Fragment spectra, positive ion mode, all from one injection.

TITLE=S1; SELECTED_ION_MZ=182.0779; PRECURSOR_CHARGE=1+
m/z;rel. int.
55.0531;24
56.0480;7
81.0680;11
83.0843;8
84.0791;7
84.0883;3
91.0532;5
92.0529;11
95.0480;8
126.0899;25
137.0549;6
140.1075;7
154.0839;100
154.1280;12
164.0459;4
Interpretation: Losses from the precursor: CO to 154.0839. RT = 890 s

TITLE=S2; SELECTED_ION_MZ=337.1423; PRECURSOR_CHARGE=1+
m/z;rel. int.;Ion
55.0545;7;C4H7+
67.0529;4;
78.9850;12;CH3O2S+
79.0522;6;
83.0817;4;
109.0639;11;C7H9O+
123.1157;5;C9H15+
126.0912;8;C7H12NO+
136.0774;2;
137.0604;5;C8H9O2+
137.1291;3;
154.0856;38;C8H12NO2+ (loss of C5H13NO4S)
176.1028;3;
180.9571;2;
181.8809;2;
182.0808;100;C9H12NO3+ (loss of C4H13NO3S)
182.8283;2;
205.0551;9;
233.0479;18;C9H13O5S+ (loss of C4H12N2O)
260.0579;5;C10H14NO5S+ (loss of C3H11NO)
Interpretation: Tentative composition C13H25N2O6S+. Estimated probability 0.74. RT = 894 s

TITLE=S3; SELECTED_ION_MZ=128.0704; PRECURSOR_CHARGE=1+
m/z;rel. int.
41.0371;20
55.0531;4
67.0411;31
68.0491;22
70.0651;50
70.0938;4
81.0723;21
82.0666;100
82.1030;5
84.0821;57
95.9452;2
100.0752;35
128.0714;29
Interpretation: Composition C6H10NO2+; not identified further. This scan alone may not settle the call. RT = 898 s

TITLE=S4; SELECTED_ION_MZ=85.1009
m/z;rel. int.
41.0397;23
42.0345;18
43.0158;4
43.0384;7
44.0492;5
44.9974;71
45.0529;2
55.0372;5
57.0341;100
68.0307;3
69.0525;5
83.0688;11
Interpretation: Tentative composition C6H13+. Much of the strong signal is not assigned to this ion. RT = 906 s

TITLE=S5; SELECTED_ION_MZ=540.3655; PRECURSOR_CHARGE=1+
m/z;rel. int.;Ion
44.0503;10;C2H6N+
59.0600;4;
60.0806;13;C3H10N+
72.0803;6;C4H10N+
86.0855;5;
104.0245;3;
104.1068;77;C5H14NO+
184.0720;18;C5H15NO4P+
221.0126;2;
225.1424;2;
258.1050;4;
301.1731;2;
347.1786;4;
347.1997;2;
417.2047;4;
488.1833;2;
522.3469;8;
540.3677;100;C26H55NO8P+ precursor
Interpretation: Tentative composition C26H55NO8P+. Estimated probability 0.62. RT = 914 s.
Structure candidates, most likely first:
CCCCCCCCCCCCCCCCOCC(COP(=O)([O-])OCC[N+](C)(C)C)OC(=O)OC as [M+H]+, p=0.05
CCCCCCCCCCCCCCCCCC(=O)C(OP(=O)([O-])OCC[N+](C)(C)C)C(CO)OO as [M+H]+, p=0.05
CCCCCCCCCCCCCCCCCC(=O)OCC(COP(=O)([O-])OCC[N+](C)(C)C)OO as [M+H]+, p=0.04
CCCCCCCCCCCCC(OP(=O)(O)OCC[N+](C)(C)C)C(CO)OCCCCC(=O)OC as [M]+, p=0.04
CCCCCCCCCCCCC(OP(=O)([O-])OCC[N+](C)(C)C)C(CO)OCCCCC(=O)OC as [M+H]+, p=0.03
something else, p=0.79

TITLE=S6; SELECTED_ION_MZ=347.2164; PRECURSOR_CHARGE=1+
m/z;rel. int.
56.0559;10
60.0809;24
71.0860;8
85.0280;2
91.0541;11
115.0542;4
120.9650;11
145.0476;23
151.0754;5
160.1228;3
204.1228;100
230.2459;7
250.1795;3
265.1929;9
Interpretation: By mass alone: 91.0541 C7H7+, 71.0860 C5H11+, 60.0809 C3H10N+. Formula candidates: C16H31N2O6+ (score 0.18, explains 61%). RT = 920 s

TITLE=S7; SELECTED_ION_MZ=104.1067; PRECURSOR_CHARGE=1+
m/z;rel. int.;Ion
45.0351;22;
45.0589;20;
58.0669;53;
59.0740;9;
60.0814;100;C3H10N+ (loss of C2H4O)
78.0413;8;
104.1096;8;
Interpretation: Tentative composition C5H14NO+. The call may need more than this one scan. Estimated probability 0.52. RT = 1016 s

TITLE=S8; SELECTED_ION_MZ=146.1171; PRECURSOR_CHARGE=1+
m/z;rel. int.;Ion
43.0198;75;
43.0326;12;
45.0335;70;C2H5O+ (loss of C5H11NO)
60.0806;35;C3H10N+ (loss of C4H6O2)
69.0327;11;C4H5O+ (loss of C3H11NO)
87.0451;100;C4H7O2+ (loss of C3H9N)
87.0836;3;
146.1183;7;C7H16NO2+ precursor
Interpretation: C7H16NO2+; most likely C7H16NO2 as [M]+. No structure assigned. Estimated probability 0.88. RT = 1017 s.
Structure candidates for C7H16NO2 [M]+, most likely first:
Deoxycarnitine, C[N+](C)(C)CCCC(=O)O, p=0.49
Acetylcholine, CC(=O)OCC[N+](C)(C)C, p=0.10
something else, p=0.41

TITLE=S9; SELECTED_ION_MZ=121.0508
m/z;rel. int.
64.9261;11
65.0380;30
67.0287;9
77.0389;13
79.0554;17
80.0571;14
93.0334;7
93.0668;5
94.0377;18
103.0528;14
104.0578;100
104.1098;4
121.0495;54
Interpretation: Tentative composition C5H5N4+. The call may need more than this one scan. Much of the strong signal is not assigned to this ion. RT = 1045 s

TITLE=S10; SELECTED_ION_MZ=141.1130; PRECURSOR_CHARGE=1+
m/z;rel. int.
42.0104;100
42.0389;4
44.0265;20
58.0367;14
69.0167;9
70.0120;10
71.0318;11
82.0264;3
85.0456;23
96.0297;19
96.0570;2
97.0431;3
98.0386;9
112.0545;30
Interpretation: Composition C6H13N4+; not identified further. This scan alone may not settle the call. Much of the strong signal is not assigned to this ion. RT = 1047 s

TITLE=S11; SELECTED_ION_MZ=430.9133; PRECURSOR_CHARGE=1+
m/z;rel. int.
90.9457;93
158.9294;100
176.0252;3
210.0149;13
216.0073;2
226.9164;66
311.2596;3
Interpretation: Reads as inorganic or metal-containing ion. Estimated probability 0.80. RT = 1052 s

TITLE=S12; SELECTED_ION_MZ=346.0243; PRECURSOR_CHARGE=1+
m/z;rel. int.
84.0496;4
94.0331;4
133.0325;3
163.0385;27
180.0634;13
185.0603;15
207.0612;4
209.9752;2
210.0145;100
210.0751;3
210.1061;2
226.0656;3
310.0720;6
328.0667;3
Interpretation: Formula candidates: C11H13N3O6PS+ (score 0.08, explains 79%). RT = 1076 s

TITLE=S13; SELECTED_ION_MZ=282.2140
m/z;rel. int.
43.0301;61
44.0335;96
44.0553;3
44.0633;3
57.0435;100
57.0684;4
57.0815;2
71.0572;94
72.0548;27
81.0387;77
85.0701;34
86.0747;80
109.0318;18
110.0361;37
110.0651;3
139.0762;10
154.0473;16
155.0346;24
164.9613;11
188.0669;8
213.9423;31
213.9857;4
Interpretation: By mass alone: 72.0548 C2H6N3+. RT = 1077 s

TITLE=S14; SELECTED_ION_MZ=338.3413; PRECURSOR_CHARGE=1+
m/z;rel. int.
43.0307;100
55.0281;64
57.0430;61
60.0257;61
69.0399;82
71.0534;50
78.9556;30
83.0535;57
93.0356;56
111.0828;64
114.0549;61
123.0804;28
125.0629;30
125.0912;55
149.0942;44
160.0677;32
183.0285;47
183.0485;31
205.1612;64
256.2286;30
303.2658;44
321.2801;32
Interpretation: By mass alone: 114.0549 C5H8NO2+, 55.0281 C2H3N2+. RT = 1085 s

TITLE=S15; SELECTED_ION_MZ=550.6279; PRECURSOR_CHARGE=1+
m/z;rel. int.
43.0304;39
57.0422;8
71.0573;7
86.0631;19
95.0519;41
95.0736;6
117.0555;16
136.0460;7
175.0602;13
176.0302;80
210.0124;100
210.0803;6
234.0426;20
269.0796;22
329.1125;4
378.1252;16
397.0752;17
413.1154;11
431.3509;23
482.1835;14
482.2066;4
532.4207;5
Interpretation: Tentative composition C38H80N+. RT = 1092 s

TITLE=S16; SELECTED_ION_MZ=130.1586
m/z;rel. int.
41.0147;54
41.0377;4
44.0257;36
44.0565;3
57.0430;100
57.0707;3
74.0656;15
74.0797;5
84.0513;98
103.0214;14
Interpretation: Composition C8H20N+; not identified further. Much of the strong signal is not assigned to this ion. RT = 1139 s

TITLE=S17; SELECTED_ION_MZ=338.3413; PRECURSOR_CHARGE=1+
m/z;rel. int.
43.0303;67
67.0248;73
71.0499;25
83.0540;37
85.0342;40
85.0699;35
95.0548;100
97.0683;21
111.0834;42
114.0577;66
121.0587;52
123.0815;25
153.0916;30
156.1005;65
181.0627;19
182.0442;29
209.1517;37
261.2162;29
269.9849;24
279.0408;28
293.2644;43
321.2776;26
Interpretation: By mass alone: 123.0815 C8H11O+, 71.0499 C4H7O+. RT = 1153 s

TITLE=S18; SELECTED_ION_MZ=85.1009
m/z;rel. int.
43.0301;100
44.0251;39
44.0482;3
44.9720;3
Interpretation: Composition C6H13+; not identified further. Much of the strong signal is not assigned to this ion. RT = 1156 s

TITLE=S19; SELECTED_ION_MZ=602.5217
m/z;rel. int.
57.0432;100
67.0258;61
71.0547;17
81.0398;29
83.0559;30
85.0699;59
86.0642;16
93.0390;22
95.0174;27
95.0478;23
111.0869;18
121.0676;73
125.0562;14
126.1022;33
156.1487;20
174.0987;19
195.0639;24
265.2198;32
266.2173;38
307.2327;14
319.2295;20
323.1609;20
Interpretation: By mass alone: 156.1487 C8H18N3+, 126.1022 C6H12N3+. RT = 1172 s

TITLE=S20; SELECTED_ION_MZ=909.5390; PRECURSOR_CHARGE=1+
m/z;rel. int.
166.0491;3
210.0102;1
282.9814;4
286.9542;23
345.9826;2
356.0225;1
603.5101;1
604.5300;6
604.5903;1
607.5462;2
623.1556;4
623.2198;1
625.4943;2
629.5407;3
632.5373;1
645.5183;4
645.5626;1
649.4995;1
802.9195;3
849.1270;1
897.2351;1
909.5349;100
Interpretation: Tentative composition C40H74N10NaO12+. Another ion of the same compound would help confirm this. RT = 1179 s

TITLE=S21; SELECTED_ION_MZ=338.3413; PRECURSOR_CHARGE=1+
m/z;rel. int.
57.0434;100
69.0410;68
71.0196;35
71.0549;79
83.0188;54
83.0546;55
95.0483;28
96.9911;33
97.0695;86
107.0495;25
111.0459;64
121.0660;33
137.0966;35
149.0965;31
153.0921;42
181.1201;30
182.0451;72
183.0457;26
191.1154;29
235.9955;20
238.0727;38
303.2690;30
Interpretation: By mass alone: 137.0966 C9H13O+, 107.0495 C7H7O+. RT = 1192 s

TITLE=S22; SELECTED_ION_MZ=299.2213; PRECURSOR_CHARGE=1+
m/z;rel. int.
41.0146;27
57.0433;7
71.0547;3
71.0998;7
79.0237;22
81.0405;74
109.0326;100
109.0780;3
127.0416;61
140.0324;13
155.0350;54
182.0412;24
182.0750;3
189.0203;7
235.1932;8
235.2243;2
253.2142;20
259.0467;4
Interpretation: Composition C17H31O4+; not identified further. This scan alone may not settle the call. Much of the strong signal is not assigned to this ion. RT = 1196 s

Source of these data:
Source: Homo sapiens
MS platform: 6545 Q-TOF LC/MS
Dose: 10 uL injection
Gradient duration: 120 min
Dataset: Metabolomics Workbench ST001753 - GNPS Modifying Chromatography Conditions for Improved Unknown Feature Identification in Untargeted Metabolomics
Keywords: GNPS
